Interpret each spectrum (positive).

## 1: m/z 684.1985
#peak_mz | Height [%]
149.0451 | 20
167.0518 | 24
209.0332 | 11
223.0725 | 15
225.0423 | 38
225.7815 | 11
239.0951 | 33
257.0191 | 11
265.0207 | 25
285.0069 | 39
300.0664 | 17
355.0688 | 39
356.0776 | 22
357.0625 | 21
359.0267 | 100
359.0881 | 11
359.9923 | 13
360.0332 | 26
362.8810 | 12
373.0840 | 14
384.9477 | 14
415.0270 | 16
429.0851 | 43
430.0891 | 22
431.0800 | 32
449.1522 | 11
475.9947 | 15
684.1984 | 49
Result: Reads as siloxane background ion. This scan alone may not settle the call. RT 821 s.

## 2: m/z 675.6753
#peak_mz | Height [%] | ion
111.0808 | 16 | C7H11O+
123.0427 | 14 | C7H7O2+
128.1104 | 16 | 
130.1138 | 7 | 
167.1422 | 13 | C11H19O+
176.0016 | 7 | 
226.2220 | 12 | 
242.8476 | 9 | 
254.2749 | 15 | 
276.0059 | 11 | 
321.3125 | 5 | C22H41O+
337.1075 | 27 | 
338.2902 | 6 | 
338.3433 | 100 | C22H44NO+
339.3666 | 11 | 
341.1574 | 14 | 
423.2022 | 8 | 
439.2020 | 9 | 
495.2968 | 12 | 
673.4617 | 10 | 
Result: A weak lead: FA 22:1 amide, C22H43NO, [2M+H]+. Another ion of the same compound would help confirm this. RT 685 s.

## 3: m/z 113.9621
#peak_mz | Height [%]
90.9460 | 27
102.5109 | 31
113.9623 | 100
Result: Reads as inorganic or metal-containing ion. This scan alone may not settle the call. RT 458 s.

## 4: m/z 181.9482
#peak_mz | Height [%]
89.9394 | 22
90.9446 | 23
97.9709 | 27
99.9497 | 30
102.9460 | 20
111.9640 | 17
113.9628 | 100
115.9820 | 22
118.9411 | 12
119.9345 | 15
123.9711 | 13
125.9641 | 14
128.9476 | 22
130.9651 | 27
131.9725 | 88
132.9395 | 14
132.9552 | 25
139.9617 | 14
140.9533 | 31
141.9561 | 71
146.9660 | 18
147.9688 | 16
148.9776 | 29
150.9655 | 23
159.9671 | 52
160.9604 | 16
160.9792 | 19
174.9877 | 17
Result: Reads as inorganic or metal-containing ion. This scan alone may not settle the call. RT 900 s.

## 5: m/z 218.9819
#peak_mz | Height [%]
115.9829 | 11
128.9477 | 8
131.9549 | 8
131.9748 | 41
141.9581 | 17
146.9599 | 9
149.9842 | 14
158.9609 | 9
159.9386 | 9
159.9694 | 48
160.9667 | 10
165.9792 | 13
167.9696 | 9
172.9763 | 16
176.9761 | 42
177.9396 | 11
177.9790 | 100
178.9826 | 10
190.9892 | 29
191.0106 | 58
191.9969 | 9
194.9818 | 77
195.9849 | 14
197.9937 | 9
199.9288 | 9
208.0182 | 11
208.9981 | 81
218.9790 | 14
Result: Ion formula probably C9H5ClNaO3+. Another ion of the same compound would help confirm this. RT 898 s.

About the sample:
Organism: Citrus medica
Mass spectrometer: maXis 4G
Material: leaf
Strain: Citron
Extract: ethanol
Study: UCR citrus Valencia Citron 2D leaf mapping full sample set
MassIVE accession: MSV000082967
